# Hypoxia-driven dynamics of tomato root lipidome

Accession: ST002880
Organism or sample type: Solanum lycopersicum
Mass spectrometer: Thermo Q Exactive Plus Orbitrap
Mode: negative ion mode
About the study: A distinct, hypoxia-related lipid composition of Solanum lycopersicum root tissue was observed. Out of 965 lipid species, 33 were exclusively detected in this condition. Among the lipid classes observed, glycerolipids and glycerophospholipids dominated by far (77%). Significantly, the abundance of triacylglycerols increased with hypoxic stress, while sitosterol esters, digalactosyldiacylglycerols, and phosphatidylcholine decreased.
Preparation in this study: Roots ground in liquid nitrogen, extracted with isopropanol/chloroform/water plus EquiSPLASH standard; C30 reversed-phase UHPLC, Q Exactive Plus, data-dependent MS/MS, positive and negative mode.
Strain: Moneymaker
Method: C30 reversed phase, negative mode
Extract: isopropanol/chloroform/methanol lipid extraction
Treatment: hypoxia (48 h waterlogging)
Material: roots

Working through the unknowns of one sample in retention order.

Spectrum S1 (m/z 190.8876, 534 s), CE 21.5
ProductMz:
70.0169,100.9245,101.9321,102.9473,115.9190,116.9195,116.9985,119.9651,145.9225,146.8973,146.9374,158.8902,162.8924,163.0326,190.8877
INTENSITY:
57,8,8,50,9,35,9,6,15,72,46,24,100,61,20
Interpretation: Likely inorganic or metal-containing ion. Estimated probability 0.80. The spectrum may be mixed.

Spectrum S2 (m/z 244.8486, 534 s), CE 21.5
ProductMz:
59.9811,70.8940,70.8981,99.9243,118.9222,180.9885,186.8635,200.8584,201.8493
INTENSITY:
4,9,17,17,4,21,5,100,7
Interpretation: Likely inorganic or metal-containing ion. A better scan would help confirm this. Estimated probability 0.78.

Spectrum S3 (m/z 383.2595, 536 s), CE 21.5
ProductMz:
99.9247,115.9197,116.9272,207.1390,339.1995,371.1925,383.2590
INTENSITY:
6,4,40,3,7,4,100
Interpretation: Tentative composition C25H35O3-. A better scan would help confirm this. The spectrum may be mixed.

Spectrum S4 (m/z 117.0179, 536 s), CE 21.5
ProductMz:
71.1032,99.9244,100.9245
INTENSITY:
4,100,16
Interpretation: Likely inorganic or metal-containing ion. A better scan would help confirm this. Estimated probability 0.78. The spectrum may be mixed.

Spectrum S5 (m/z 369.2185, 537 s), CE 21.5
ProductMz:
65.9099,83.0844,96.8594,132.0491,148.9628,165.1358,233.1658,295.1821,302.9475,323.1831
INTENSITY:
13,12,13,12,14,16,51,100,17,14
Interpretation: Tentative composition C22H29N2O3-. A better scan would help confirm this. Estimated probability 0.80.
Peak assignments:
  295.1821: C19H23N2O- (loss of C3H6O2)
  233.1658: C14H21N2O-

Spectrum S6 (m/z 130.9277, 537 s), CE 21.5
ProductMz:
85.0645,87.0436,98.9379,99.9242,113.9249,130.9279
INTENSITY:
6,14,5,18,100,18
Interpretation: Likely inorganic or metal-containing ion. Estimated probability 0.80.

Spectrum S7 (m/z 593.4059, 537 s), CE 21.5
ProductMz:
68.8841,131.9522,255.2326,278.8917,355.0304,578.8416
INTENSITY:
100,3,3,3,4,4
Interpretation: The ion is C34H57O8-. A better scan would help confirm this. Much of the strong signal is not assigned to this ion.

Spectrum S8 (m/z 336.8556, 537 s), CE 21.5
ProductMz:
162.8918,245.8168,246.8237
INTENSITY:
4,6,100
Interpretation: Likely inorganic or metal-containing ion. Estimated probability 0.80.

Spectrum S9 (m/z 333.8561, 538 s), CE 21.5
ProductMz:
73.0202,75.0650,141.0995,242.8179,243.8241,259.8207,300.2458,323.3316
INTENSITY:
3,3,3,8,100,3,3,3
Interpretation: Likely inorganic or metal-containing ion. A better scan would help confirm this. Estimated probability 0.78.

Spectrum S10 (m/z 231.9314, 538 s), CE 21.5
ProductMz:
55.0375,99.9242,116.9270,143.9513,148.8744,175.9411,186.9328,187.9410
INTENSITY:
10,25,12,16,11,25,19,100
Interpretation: Likely inorganic or metal-containing ion. Estimated probability 0.80. The spectrum may be mixed.

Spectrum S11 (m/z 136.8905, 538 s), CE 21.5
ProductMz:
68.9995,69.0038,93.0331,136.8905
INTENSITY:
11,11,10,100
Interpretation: Likely inorganic or metal-containing ion. A better scan would help confirm this. Estimated probability 0.78.

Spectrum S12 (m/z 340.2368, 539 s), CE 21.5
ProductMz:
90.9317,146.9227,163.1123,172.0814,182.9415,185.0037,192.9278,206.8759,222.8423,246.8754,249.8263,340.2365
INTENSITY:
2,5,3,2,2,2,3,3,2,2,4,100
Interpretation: The ion is C23H31O2-. The selected precursor is its M+1 isotope peak.

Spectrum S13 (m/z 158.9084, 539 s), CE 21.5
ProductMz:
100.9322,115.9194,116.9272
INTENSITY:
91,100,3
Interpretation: Likely inorganic or metal-containing ion. Estimated probability 0.80. The spectrum may be mixed.

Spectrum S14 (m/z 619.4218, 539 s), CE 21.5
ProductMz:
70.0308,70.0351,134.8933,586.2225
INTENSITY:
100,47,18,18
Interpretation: Tentative composition C36H59O8-. Much of the strong signal is not assigned to this ion.

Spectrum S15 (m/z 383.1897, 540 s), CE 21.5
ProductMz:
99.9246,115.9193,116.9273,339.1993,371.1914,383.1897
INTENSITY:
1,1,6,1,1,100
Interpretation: Reads as iron adduct ion (FeC16H38NO3Cl-). Estimated probability 0.51.

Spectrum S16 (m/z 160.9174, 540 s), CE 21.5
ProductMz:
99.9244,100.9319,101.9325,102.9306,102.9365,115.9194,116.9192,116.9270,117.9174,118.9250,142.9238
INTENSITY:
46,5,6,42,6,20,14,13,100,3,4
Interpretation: Likely inorganic or metal-containing ion. Estimated probability 0.80. The spectrum may be mixed.

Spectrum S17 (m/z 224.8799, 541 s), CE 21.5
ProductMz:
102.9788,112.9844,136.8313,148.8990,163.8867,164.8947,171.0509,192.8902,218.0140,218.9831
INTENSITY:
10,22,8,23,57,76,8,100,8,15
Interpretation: Likely inorganic or metal-containing ion. Estimated probability 0.80.

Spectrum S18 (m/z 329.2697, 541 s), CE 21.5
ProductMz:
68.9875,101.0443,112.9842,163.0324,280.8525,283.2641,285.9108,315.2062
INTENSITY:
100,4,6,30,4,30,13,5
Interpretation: Tentative composition C19H37O4-. Much of the strong signal is not assigned to this ion.

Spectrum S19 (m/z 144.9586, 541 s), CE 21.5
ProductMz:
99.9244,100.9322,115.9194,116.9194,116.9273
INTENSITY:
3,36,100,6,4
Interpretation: Likely inorganic or metal-containing ion. Estimated probability 0.80. The spectrum may be mixed.

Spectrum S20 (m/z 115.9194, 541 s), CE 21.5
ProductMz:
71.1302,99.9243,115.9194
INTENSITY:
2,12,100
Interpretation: Likely inorganic or metal-containing ion. A better scan would help confirm this. Estimated probability 0.78.

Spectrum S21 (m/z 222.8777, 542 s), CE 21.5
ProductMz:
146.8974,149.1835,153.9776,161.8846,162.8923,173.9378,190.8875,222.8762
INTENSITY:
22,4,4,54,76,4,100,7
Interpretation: Likely inorganic or metal-containing ion. Estimated probability 0.80.

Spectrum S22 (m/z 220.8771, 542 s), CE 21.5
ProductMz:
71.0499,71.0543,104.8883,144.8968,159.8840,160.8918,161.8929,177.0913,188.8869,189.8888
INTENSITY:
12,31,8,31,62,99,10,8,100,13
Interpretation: Likely inorganic or metal-containing ion. Estimated probability 0.80.

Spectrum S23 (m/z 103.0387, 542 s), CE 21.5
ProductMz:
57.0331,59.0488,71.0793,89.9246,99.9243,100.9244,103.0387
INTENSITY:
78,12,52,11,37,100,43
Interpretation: Precursor loses CH2O2 to 57.0331. No confident formula. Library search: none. The spectrum may be mixed.

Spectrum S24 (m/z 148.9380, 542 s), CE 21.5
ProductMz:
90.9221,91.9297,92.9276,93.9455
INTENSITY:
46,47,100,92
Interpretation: Likely inorganic or metal-containing ion. Estimated probability 0.80. The spectrum may be mixed.

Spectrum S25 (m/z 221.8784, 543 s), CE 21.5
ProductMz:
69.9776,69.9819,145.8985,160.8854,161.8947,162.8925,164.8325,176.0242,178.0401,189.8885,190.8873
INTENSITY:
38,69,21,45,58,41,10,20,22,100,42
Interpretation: Likely inorganic or metal-containing ion. Estimated probability 0.80.
